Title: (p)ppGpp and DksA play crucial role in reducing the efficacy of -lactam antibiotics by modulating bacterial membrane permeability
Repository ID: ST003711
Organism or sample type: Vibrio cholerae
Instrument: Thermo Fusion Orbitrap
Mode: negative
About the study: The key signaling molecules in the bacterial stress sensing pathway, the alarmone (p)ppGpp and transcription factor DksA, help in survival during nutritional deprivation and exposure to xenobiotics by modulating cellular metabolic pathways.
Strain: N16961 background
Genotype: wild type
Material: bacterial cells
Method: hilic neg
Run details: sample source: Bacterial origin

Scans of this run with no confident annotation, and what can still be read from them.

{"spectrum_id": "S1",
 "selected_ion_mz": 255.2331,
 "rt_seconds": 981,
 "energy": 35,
 "ions": [[59.014,100,"C2H3O2-"],[60.017,3],[65.038,2],[89.032,3],[89.059,2],[155.171,3],[156.991,6],[216.051,3],[255.232,54,"C16H31O2- precursor"]]}
Ion formula C16H31O2-; adduct and structure open. A better scan would help confirm this.
Possible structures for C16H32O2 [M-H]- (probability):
Tetradecyl acetate, CCCCCCCCCCCCCCOC(C)=O (0.22)
tetradecan-2-yl acetate, CCCCCCCCCCCCC(C)OC(C)=O (0.03)
other (0.75)

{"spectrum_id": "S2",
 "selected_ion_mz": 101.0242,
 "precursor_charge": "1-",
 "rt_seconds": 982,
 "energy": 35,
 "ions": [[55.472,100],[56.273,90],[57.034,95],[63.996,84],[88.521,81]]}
Ion formula C4H5O3-; adduct and structure open. A better scan would help confirm this.

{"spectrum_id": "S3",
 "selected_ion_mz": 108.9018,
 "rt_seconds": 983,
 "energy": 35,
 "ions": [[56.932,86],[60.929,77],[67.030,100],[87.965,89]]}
Likely inorganic or metal-containing ion.

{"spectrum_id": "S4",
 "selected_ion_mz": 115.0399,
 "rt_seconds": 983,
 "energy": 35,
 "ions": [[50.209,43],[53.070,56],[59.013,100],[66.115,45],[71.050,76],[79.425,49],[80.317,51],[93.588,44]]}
Tentative composition C5H7O3-. Some main peaks are unassigned, so the spectrum may be mixed.

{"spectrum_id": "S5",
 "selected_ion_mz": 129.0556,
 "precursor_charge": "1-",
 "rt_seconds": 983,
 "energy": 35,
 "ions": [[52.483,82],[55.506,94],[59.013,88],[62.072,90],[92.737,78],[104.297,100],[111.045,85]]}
Tentative composition C6H9O3-. Some main peaks are unassigned, so the spectrum may be mixed.

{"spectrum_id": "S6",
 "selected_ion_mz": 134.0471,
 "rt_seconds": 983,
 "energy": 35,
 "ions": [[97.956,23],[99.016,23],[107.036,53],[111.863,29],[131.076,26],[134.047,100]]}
Tentative composition C5H4N5-.

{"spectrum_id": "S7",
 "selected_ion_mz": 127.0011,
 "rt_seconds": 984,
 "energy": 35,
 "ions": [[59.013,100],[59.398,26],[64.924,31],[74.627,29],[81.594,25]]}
Tentative composition C3H4NaO4-. This ion alone may not settle the call. Some main peaks are unassigned, so the spectrum may be mixed.

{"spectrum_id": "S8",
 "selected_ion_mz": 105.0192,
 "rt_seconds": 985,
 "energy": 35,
 "ions": [[59.014,100,"C2H3O2- (loss of CH2O2)"]]}
Ion formula C3H5O4-; adduct and structure open. A better scan would help confirm this.

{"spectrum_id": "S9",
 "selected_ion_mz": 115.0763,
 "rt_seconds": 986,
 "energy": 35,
 "ions": [[59.013,100,"C2H3O2- (loss of C4H8)"],[69.319,48],[71.050,78,"C4H7O- (loss of C2H4O)"],[81.325,48],[104.449,52]]}
Likely formula C6H12O2 ([M-H]-, ion C6H11O2-). The spectrum may be mixed.
Possible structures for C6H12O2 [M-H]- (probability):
Butyl acetate, CCCCOC(C)=O (0.15)
hexanoate, CCCCCC(=O)O (0.11)
3-hydroxyhexan-2-one, CCCC(O)C(C)=O (0.07)
Isobutyl acetate, CC(=O)OCC(C)C (0.06)
CCC(C)CC(=O)O (0.05)
other (0.56)

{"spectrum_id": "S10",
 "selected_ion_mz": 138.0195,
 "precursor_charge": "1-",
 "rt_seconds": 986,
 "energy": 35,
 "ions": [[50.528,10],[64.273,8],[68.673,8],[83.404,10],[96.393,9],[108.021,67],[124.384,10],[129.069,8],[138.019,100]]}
Ion formula C6H4NO3-; adduct and structure open. A better scan would help confirm this.

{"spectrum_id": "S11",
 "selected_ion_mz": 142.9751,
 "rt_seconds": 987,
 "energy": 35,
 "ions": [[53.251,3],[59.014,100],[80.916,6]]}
Tentative composition C2H4ClO5-. This ion alone may not settle the call. The spectrum may be mixed.

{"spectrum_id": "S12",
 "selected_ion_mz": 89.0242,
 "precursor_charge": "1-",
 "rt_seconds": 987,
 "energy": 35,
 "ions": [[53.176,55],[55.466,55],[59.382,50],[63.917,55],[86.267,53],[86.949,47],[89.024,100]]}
Tentative composition C3H5O3-. A better scan would help confirm this. Some main peaks are unassigned, so the spectrum may be mixed.

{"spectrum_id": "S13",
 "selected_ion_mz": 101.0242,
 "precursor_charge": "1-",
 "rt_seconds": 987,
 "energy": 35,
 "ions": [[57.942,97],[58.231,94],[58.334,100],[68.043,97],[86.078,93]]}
Tentative composition C4H5O3-. A better scan would help confirm this. Some main peaks are unassigned, so the spectrum may be mixed.

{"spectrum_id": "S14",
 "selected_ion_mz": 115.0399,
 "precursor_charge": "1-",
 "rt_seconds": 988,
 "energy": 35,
 "ions": [[59.013,100,"C2H3O2- (loss of C3H4O)"],[60.999,39]]}
Likely formula C5H8O3 ([M-H]-, ion C5H7O3-). A better scan would help confirm this.
Possible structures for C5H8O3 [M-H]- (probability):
5-oxopentanoate, O=CCCCC(=O)O (0.27)
Ethyl pyruvate, CCOC(=O)C(C)=O (0.13)
other (0.60)

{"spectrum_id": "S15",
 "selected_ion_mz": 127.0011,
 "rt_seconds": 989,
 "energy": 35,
 "ions": [[59.014,100,"C2H3O2- (loss of CHNaO2)"],[66.910,13],[89.938,15],[118.031,14]]}
Tentative composition C3H4NaO4-. This ion alone may not settle the call.

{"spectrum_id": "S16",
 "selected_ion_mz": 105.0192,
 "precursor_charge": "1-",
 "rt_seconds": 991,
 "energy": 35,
 "ions": [[59.014,100,"C2H3O2- (loss of CH2O2)"]]}
Ion formula C3H5O4-; adduct and structure open. A better scan would help confirm this.

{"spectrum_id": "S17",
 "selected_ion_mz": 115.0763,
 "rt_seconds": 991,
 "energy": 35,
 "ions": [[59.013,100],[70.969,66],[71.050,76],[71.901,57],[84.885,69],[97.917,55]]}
Likely formula C6H12O2 ([M-H]-, ion C6H11O2-). Some main peaks are unassigned, so the spectrum may be mixed. The spectrum may be mixed.

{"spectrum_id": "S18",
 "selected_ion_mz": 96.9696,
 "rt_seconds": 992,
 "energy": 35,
 "ions": [[57.329,7],[60.993,100,"CHO3- (loss of HCl)"],[63.666,8],[64.240,7],[72.071,8],[78.959,54,"CClO2- (loss of H2O)"]]}
Ion formula CH2ClO3-; adduct and structure open. A better scan would help confirm this.

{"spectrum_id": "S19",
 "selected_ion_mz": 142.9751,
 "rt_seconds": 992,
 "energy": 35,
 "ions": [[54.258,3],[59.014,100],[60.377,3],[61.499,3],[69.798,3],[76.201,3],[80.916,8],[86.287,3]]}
Tentative composition C2H4ClO5-. This ion alone may not settle the call. The spectrum may be mixed.
